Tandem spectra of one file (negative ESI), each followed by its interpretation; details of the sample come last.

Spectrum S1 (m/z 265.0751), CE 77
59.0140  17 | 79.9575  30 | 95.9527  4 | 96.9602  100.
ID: Ion formula probably C10H17O6S-. (p = 0.72) The spectrum may be mixed. Elutes at 1.3 min.
Annotated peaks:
m/z 96.9602 HO4S- (C10H16O2 lost)
m/z 59.0140 C2H3O2-

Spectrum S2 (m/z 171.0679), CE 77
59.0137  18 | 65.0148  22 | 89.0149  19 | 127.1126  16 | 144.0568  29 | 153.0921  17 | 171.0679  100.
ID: Likely formula C9H8N4 ([M-H]-, ion C9H7N4-). (p = 0.71) The spectrum may be mixed. Elutes at 1.3 min.
Possible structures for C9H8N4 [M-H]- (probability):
2-ethylpropane-1,1,3,3-tetracarbonitrile, CCC(C(C#N)C#N)C(C#N)C#N (0.07)
2,2-dimethylpropane-1,1,3,3-tetracarbonitrile, CC(C)(C(C#N)C#N)C(C#N)C#N (0.07)
2-amino-4,6-dimethylpyridine-3,5-dicarbonitrile, Cc1nc(N)c(C#N)c(C)c1C#N (0.05)
CCCC(C#N)(C#N)C(C#N)C#N (in silico) (0.04)
none of these (0.77)
Annotated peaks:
m/z 171.0679 C9H7N4- (precursor)
m/z 144.0568 C8H6N3- (HCN lost)
m/z 65.0148 C3HN2- (C6H6N2 lost)

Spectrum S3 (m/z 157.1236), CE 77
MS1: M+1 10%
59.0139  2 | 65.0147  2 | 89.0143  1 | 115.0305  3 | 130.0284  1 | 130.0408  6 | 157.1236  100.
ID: Likely formula C9H18O2 ([M-H]-, ion C9H17O2-). Elutes at 1.3 min.

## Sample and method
Sample origin: Escherichia coli
Instrument: Thermo Orbitrap Exploris 240
This injection: material: bacterial cell pellet; time: 0 h; strain: clinical isolate; dose: 4x MIC
Project: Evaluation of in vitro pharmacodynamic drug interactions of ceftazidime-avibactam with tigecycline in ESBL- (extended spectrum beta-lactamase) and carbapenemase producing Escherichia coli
